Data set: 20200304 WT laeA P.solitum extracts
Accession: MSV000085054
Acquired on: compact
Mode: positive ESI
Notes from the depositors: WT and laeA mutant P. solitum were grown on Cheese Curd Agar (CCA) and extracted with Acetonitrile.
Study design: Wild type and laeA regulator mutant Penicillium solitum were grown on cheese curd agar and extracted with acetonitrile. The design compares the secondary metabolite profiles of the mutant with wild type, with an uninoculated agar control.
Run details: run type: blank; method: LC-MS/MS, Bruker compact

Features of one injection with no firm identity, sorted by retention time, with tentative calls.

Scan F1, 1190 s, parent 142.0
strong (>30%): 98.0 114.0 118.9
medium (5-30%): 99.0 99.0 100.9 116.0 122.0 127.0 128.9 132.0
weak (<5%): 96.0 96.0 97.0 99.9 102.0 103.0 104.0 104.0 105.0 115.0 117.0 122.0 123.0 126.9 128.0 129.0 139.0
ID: Likely inorganic or metal-containing ion.

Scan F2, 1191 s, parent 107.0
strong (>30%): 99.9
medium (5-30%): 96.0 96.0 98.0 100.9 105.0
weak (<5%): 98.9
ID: Likely inorganic or metal-containing ion.

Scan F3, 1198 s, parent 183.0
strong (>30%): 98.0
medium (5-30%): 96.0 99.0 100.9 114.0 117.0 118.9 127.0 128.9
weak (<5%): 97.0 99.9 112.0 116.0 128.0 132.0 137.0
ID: Likely inorganic or metal-containing ion.

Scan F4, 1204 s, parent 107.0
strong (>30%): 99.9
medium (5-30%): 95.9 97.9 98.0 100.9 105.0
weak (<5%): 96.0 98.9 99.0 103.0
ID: Likely inorganic or metal-containing ion.

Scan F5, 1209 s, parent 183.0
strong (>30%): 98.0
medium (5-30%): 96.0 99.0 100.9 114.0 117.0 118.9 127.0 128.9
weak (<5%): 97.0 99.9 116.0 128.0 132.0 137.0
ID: Likely inorganic or metal-containing ion.

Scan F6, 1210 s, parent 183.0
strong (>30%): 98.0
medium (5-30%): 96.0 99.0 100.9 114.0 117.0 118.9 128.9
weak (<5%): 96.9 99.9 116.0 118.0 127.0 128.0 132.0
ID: Likely inorganic or metal-containing ion.

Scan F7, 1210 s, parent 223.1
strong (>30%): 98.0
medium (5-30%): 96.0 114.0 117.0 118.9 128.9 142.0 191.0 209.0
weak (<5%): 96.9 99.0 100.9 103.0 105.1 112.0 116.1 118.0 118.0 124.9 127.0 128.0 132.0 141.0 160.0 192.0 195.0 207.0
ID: Probably not a sample metabolite as such: iron adduct ion, FeC6H19N2O3+.

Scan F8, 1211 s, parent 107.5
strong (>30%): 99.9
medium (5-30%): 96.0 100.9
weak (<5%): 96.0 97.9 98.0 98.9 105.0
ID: Likely inorganic or metal-containing ion.

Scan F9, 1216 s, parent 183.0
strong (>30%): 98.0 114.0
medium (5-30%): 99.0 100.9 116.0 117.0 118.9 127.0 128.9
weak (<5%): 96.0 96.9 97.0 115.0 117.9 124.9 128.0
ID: Likely inorganic or metal-containing ion.

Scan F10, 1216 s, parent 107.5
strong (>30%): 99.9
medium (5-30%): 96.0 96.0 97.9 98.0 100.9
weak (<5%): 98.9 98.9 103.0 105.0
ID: Likely inorganic or metal-containing ion.

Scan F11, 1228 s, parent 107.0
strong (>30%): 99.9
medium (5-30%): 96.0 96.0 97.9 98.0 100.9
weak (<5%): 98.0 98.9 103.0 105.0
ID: Likely inorganic or metal-containing ion.
